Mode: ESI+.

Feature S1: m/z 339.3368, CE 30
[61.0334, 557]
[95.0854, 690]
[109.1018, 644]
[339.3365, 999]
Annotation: The ion is C21H43N2O+. This scan alone may not settle the call. The spectrum may be mixed. Observed at 2.7 min.

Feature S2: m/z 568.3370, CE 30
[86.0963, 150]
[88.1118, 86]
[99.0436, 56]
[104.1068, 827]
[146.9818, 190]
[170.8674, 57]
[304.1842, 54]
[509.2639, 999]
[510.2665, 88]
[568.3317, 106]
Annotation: Likely formula C28H52NO7P ([M+Na]+, ion C28H52NNaO7P+). Observed at 2.8 min.

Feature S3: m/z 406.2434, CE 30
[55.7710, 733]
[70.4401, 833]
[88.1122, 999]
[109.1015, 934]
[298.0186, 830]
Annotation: Tentative composition C19H36NO8+. This scan alone may not settle the call. Some main peaks are unassigned, so the spectrum may be mixed. Observed at 2.8 min.

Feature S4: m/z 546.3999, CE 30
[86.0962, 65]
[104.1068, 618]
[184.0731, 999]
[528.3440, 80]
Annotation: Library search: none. No formula scored well. By mass alone: 104.1068 C5H14NO+, 86.0962 C5H12N+. Commonly read as 104.1068 (choline), though other structures fit. The spectrum may be mixed. Observed at 2.8 min.

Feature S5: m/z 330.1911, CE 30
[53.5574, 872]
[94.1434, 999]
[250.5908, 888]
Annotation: Tentative composition C16H28NO6+. This scan alone may not settle the call. Some main peaks are unassigned, so the spectrum may be mixed. The spectrum may be mixed. Observed at 2.8 min.

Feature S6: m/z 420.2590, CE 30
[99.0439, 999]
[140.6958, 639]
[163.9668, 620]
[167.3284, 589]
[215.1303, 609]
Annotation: Tentative composition C20H38NO8+. This scan alone may not settle the call. Some main peaks are unassigned, so the spectrum may be mixed. Observed at 2.8 min.

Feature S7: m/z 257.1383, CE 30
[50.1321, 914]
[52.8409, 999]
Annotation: The ion is C13H21O5+. This ion alone may not settle the call. The spectrum may be mixed. Observed at 2.8 min.

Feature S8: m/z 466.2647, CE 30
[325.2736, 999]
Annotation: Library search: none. Ranked ion formulas (unconfirmed): C21H40NO10+ 0.83. The first would be C21H36O10 as [M+NH4]+. The spectrum may be mixed. Observed at 2.8 min.

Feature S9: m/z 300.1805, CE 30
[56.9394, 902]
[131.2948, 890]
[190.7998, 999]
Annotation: Tentative composition C15H26NO5+. This scan alone may not settle the call. Some main peaks are unassigned, so the spectrum may be mixed. Observed at 2.8 min.

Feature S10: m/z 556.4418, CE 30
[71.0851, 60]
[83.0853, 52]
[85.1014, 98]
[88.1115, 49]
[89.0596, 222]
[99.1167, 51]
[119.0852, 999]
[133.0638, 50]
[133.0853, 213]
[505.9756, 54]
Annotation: Likely Octaethylene glycol monododecyl ether, CCCCCCCCCCCCOCCOCCOCCOCCOCCOCCOCCOCCO or a close isomer (C28H58O9, [M+NH4]+). Observed at 2.7 min.
Candidates for C28H58O9 [M+NH4]+, with the chance of each: Octaethylene glycol monododecyl ether, CCCCCCCCCCCCOCCOCCOCCOCCOCCOCCOCCOCCO (0.77) | other (0.23)

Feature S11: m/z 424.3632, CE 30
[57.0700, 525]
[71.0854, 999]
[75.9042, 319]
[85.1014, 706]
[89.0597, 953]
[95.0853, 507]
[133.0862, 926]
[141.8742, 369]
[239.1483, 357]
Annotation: Likely Laureth-5, CCCCCCCCCCCCOCCOCCOCCOCCOCCO or a close isomer (C22H46O6, [M+NH4]+). Likely class: Organooxygen compounds. Observed at 2.8 min.
Candidates for C22H46O6 [M+NH4]+, with the chance of each: Laureth-5, CCCCCCCCCCCCOCCOCCOCCOCCOCCO (0.70) | other (0.30)

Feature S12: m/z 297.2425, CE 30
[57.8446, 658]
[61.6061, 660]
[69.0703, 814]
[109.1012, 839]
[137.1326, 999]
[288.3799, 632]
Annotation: The ion is C18H33O3+. The spectrum may be mixed. Observed at 2.7 min.
Candidates for C18H32O3 [M+H]+, with the chance of each: CCC(C)(C)C(=O)OC(C)OC1CC2CCC1(C)C2(C)C (0.26) | other (0.74)

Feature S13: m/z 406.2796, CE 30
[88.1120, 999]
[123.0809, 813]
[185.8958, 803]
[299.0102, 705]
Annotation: Tentative composition C20H40NO7+. This ion alone may not settle the call. The spectrum may be mixed. Observed at 2.7 min.

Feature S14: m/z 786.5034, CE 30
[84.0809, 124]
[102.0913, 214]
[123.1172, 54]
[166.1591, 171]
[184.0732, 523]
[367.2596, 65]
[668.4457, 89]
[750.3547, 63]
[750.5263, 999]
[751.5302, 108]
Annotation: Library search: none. No formula scored well. Neutral losses: HCl to 750.5263. By mass alone: 166.1591 C11H20N+, 102.0913 C5H12NO+, 84.0809 C5H10N+. Observed at 2.8 min.

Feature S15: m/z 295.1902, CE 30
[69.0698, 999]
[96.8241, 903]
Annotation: Tentative composition C17H27O4+. This scan alone may not settle the call. The spectrum may be mixed. Observed at 2.8 min.

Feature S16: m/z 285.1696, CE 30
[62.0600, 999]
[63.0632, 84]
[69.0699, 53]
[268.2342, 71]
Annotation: Tentative composition C15H25O5+. This scan alone may not settle the call. Some main peaks are unassigned, so the spectrum may be mixed. The spectrum may be mixed. Observed at 2.7 min.

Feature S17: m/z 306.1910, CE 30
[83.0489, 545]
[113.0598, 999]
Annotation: The ion is C14H28NO6+. This scan alone may not settle the call. The spectrum may be mixed. Observed at 2.8 min.

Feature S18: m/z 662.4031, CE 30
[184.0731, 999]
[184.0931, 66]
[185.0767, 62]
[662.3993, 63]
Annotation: Likely formula C33H60NO10P ([M+H]+, ion C33H61NO10P+). Likely class: Glycerophospholipids. This scan alone may not settle the call. Observed at 2.8 min.

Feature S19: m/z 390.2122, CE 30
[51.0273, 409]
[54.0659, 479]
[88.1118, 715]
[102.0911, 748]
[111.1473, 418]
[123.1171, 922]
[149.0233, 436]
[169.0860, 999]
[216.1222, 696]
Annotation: Tentative composition C18H32NO8+. This scan alone may not settle the call. The spectrum may be mixed. Observed at 2.8 min.

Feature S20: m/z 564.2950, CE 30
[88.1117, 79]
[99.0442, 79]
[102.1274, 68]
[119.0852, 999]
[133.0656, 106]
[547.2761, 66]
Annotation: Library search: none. No formula scored well. By mass alone: 119.0852 C9H11+, 99.0442 C5H7O2+, 88.1117 C5H14N+. Observed at 2.7 min.

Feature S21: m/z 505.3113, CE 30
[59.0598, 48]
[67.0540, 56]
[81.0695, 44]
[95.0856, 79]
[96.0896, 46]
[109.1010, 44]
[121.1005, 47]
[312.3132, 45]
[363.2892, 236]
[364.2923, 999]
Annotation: Tentative composition C25H47NO7P+. What was isolated is the M+1 isotope of that ion. Observed at 2.8 min.

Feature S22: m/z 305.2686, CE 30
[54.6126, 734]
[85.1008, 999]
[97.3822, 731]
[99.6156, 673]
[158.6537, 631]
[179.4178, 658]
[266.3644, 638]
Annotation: The ion is C17H37O4+. This scan alone may not settle the call. Some main peaks are unassigned, so the spectrum may be mixed. Observed at 2.8 min.

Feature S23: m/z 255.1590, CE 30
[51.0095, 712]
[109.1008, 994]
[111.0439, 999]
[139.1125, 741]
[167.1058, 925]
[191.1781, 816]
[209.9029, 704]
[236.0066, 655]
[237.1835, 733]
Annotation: Tentative composition C14H23O4+. This scan alone may not settle the call. The spectrum may be mixed. Observed at 2.8 min.

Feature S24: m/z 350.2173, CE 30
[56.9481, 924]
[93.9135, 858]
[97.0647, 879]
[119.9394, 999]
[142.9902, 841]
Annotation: Tentative composition C16H32NO7+. This scan alone may not settle the call. Some main peaks are unassigned, so the spectrum may be mixed. Observed at 2.8 min.

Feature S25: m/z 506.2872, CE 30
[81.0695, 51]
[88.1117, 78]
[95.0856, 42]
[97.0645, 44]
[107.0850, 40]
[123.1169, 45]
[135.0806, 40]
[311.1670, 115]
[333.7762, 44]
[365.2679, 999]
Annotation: Tentative composition C24H45NO8P+. Observed at 2.8 min.

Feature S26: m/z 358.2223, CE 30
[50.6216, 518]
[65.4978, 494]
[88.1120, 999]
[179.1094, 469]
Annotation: Tentative composition C18H32NO6+. This ion alone may not settle the call. Some main peaks are unassigned, so the spectrum may be mixed. The spectrum may be mixed. Observed at 2.8 min.

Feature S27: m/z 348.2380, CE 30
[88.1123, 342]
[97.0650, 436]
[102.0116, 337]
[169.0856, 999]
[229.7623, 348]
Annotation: The ion is C17H34NO6+. This scan alone may not settle the call. The spectrum may be mixed. Observed at 2.8 min.

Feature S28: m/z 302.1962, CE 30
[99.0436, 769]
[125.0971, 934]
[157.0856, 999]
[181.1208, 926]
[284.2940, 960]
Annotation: The ion is C15H28NO5+. This scan alone may not settle the call. Observed at 2.7 min.

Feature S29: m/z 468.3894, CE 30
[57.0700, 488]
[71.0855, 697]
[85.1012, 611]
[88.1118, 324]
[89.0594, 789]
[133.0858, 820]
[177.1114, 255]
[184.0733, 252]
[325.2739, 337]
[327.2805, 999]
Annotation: Tentative composition C24H54NO7+. Observed at 2.8 min.

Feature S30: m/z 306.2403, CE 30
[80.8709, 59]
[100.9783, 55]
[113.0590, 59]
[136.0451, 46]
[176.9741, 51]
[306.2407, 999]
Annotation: The ion is C17H33NNaO2+. This ion alone may not settle the call. Observed at 2.7 min.

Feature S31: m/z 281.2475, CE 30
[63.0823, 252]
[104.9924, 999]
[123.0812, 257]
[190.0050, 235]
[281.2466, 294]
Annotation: Tentative composition C18H33O2+. This scan alone may not settle the call. Some main peaks are unassigned, so the spectrum may be mixed. The spectrum may be mixed. Observed at 2.8 min.

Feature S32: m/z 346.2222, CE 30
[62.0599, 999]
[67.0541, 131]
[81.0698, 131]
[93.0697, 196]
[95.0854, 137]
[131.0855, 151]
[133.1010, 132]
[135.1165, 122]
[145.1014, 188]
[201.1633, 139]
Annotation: Tentative composition C17H32NO6+. The spectrum may be mixed. Observed at 2.8 min.

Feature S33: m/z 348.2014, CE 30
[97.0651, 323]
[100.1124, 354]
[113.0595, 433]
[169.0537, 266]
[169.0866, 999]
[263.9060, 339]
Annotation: Tentative composition C16H30NO7+. This ion alone may not settle the call. The spectrum may be mixed. Observed at 2.8 min.

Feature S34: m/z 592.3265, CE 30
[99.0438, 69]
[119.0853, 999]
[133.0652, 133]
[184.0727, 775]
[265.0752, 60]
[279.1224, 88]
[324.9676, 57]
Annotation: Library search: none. No formula scored well. By mass alone: 119.0853 C9H11+, 99.0438 C5H7O2+. Observed at 2.7 min.

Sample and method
Source: Caenorhabditis elegans
Mass spectrometer: Thermo Orbitrap ID-X Tribrid
Run details: genotype: wild type; material: whole worms (day 1 adults); method: positive mode lipidomics, C18; medium: NGM plates with OP50, 51 mM NaCl; time: day 1 adult; chromatography: Reversed phase; Thermo Accucore Vanquish C18+ UHPLC (100 x 2.1mm, 1.5um)
Project: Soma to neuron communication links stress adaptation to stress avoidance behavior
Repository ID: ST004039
